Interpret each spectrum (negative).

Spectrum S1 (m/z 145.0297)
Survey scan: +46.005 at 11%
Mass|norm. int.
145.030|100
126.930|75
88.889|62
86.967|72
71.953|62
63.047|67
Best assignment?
The ion is C9H5O2-. RT 13.0 min. Collision energy 40.

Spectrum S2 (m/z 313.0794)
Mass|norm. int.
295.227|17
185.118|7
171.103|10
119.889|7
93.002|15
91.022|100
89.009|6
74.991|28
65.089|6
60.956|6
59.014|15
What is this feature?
Ranked ion formulas (unconfirmed): C11H21O6S2- (67% of fragment height). Top candidate: [M-H]- of C11H22O6S2. If C11H21O6S2-: fragment formulas: 185.118 C10H17O3-, 171.103 C9H15O3-, 93.002 C2H5O2S-, 91.022 C3H7OS-, 74.991 C2H3OS-, 59.014 C2H3O2-. RT 13.1 min. Collision energy 40.

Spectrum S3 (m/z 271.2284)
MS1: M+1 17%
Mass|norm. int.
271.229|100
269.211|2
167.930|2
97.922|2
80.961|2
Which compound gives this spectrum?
Tentative composition C16H31O3-. RT 13.2 min. Collision energy 40.

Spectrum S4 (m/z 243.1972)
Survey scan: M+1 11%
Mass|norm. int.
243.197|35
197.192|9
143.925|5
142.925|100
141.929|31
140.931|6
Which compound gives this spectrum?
The ion is C14H27O3-. Some main peaks are unassigned, so the spectrum may be mixed. RT 13.3 min. Collision energy 40.

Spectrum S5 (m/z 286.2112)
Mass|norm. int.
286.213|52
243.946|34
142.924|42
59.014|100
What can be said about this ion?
The ion is C16H29O4-. The selected precursor is its M+1 isotope peak. RT 13.4 min. Collision energy 40.

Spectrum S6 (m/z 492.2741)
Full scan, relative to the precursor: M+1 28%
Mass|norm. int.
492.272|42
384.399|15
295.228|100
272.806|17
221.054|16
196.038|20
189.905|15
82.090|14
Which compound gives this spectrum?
Ranked ion formulas (unconfirmed): C23H43NO8P- (54% of fragment height). Top candidate: [M-H]- of C23H44NO8P. If C23H43NO8P-: fragment formulas: 295.228 C18H31O3-, 196.038 C5H11NO5P-. RT 13.5 min. Collision energy 40.

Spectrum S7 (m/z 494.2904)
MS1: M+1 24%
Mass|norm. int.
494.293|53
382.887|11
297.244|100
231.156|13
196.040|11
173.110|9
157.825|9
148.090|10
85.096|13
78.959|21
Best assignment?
Ranked ion formulas (unconfirmed): C23H45NO8P- (64% of fragment height). Top candidate: [M-H]- of C23H46NO8P. If C23H45NO8P-: main product ions: 297.244 C18H33O3-, 78.959 O3P-. RT 13.6 min. Collision energy 40.

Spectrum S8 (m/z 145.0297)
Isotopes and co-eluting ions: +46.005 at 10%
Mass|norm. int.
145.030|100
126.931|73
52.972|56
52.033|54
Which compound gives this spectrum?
Tentative composition C9H5O2-. RT 13.7 min. Collision energy 40.

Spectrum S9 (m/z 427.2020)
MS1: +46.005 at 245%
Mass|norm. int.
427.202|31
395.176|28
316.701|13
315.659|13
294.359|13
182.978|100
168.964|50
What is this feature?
Losses from the precursor: CH4O to 395.176. Ranked ion formulas (unconfirmed): C18H35O9S- (67% of fragment height). RT 13.7 min. Collision energy 40.

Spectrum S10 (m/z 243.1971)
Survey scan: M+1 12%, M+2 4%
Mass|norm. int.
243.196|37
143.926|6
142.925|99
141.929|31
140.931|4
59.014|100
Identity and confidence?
The ion is C14H27O3-. RT 13.7 min. Collision energy 40.

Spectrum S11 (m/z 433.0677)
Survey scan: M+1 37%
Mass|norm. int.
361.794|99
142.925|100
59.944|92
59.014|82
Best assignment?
Reads as inorganic or metal-containing ion. RT 13.8 min. Collision energy 40.

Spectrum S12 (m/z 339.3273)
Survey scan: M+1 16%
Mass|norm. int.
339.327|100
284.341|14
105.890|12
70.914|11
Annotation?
Tentative composition C22H43O2-. RT 13.8 min. Collision energy 40.

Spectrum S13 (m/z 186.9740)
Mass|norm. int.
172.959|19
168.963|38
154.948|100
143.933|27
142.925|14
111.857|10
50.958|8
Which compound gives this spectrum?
Losses from the precursor: H2O to 168.963, CH4O to 154.948. Ranked ion formulas (unconfirmed): C6H4ClN2OS- (58% of fragment height); C5H4N2O2PS- (58% of fragment height). Top candidate: [M-H]- of C6H5ClN2OS. RT 13.9 min. Collision energy 40.

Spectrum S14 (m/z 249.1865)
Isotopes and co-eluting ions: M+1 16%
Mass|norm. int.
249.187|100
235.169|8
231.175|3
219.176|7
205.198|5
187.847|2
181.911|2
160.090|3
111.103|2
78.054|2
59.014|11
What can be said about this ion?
Ion C16H25O2-, likely [M-H]- of C16H26O2; structure open. RT 14.0 min. Collision energy 40.
Peaks:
  m/z 59.014 C2H3O2-
  m/z 160.090 C11H12O-•
  m/z 205.198 C15H25- (CO2 lost)
  m/z 219.176 C15H23O- (CH2O lost)
  m/z 231.175 C16H23O- (H2O lost)
  m/z 249.187 precursor

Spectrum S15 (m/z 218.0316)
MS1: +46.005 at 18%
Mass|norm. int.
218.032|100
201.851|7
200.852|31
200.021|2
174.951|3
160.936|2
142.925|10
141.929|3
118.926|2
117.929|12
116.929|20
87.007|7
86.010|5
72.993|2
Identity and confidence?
Reads as inorganic or metal-containing ion. RT 14.0 min. Collision energy 40.

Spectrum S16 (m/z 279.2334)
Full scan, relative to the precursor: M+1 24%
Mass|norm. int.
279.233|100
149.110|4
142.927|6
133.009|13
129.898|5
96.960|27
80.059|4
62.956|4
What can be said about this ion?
Tentative composition C18H31O2-. RT 14.0 min. Collision energy 40.

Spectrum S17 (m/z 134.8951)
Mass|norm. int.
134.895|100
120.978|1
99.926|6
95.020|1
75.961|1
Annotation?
Reads as inorganic or metal-containing ion. RT 14.1 min. Collision energy 40.

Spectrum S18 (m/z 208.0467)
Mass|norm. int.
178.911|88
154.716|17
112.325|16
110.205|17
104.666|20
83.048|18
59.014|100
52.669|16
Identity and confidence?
Tentative composition C6H10NO7-. Some main peaks are unassigned, so the spectrum may be mixed. The spectrum may be mixed. RT 14.1 min. Collision energy 40.

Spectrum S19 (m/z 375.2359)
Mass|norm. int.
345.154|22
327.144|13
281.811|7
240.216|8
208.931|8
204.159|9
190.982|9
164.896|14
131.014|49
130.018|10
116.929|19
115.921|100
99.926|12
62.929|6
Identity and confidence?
Tentative composition C23H33O4-. The selected precursor is its M+2 isotope peak. The spectrum may be mixed. RT 14.1 min. Collision energy 40.

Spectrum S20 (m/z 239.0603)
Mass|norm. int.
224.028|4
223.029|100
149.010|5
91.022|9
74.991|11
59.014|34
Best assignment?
Tentative composition C8H15O6S-. RT 14.2 min. Collision energy 40.
Peaks:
  m/z 59.014 C2H3O2-
  m/z 74.991 C2H3OS-
  m/z 91.022 C3H7OS-
  m/z 149.010 C4H5O6- (C4H10S lost)
  m/z 223.029 C7H11O6S- (CH4 lost)

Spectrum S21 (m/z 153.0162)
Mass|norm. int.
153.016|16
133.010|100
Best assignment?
Tentative composition C8H3F2O-. RT 14.2 min. Collision energy 40.

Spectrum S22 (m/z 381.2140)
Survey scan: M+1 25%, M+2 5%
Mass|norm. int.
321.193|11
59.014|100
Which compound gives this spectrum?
Losses from the precursor: C2H4O2 to 321.193. Ranked ion formulas (unconfirmed): C17H33O9- (83% of fragment height); C18H37O4S2- (100% of fragment height). If C17H33O9-: main product ions: 321.193 C15H29O7-, 59.014 C2H3O2-. RT 14.2 min. Collision energy 40.

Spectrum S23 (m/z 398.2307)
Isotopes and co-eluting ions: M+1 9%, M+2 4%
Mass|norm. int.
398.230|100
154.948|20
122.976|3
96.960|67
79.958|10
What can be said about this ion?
[M-H]- of C18H38O7S; a weak lead is 2-[2-(2-dodecoxyethoxy)ethoxy]ethyl hydrogen sulfate, CCCCCCCCCCCCOCCOCCOCCOS(=O)(=O)O or something close to it. Class: Organic sulfuric acids and derivatives. The selected precursor is its M+1 isotope peak. RT 14.2 min. Collision energy 40.

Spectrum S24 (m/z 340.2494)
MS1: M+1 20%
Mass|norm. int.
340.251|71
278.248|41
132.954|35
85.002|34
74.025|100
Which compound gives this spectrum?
Tentative composition C19H34NO4-. This scan alone may not settle the call. RT 14.3 min. Collision energy 40.

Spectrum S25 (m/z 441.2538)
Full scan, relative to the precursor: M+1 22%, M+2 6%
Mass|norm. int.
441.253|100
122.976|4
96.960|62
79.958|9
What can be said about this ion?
[M-H]- of C20H42O8S; a weak lead is CCCCCCCCCCCCOCCOCCOCCOCCOS(=O)(=O)O or something close to it. Class: Organic sulfuric acids and derivatives. RT 14.3 min. Collision energy 40.
Candidates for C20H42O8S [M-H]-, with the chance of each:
  CCCCCCCCCCCCOCCOCCOCCOCCOS(=O)(=O)O, p=0.59
  none of these, p=0.41
Peaks:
  m/z 96.960 HO4S-
  m/z 122.976 C2H3O4S-
  m/z 441.253 precursor

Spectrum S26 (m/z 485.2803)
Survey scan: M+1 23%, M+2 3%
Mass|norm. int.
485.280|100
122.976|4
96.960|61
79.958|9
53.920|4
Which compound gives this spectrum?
[M-H]- of C22H46O9S; a weak lead is C12-alkyl-5-ethoxy-sulfate, CCCCCCCCCCCCOCCOCCOCCOCCOCCOS(=O)(=O)O or something close to it. Class: Organic sulfuric acids and derivatives. RT 14.3 min. Collision energy 40.
Candidates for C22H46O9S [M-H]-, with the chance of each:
  C12-alkyl-5-ethoxy-sulfate, CCCCCCCCCCCCOCCOCCOCCOCCOCCOS(=O)(=O)O, p=0.51
  none of these, p=0.49
Peaks:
  m/z 96.960 HO4S-
  m/z 122.976 C2H3O4S-
  m/z 485.280 precursor

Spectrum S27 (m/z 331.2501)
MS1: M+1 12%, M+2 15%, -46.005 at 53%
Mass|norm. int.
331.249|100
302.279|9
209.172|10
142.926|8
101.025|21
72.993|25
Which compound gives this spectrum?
Tentative composition C18H35O5-. This scan alone may not settle the call. RT 14.3 min. Collision energy 40.
Peaks:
  m/z 72.993 C2HO3-
  m/z 101.025 C4H5O3-
  m/z 331.249 precursor

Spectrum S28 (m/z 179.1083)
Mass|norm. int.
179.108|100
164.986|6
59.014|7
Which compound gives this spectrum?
Tentative composition C11H15O2-. May be an in-source fragment. The spectrum may be mixed. RT 14.3 min. Collision energy 40.
Peaks:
  m/z 59.014 C2H3O2-
  m/z 179.108 precursor

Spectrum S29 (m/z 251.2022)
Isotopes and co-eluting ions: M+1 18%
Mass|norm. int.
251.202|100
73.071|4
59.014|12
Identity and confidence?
Tentative composition C16H27O2-. Another ion of the same compound would help confirm this. RT 14.3 min. Collision energy 40.
Peaks:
  m/z 59.014 C2H3O2-
  m/z 251.202 precursor

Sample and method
MS platform: Thermo Q Exactive HF hybrid Orbitrap
Run type: pooled QC
Sample metadata: chromatography: Reversed phase; Thermo Hypersil GOLD aQ (100 x 2.1mm,1.9um); material: Brain cortex
Dataset: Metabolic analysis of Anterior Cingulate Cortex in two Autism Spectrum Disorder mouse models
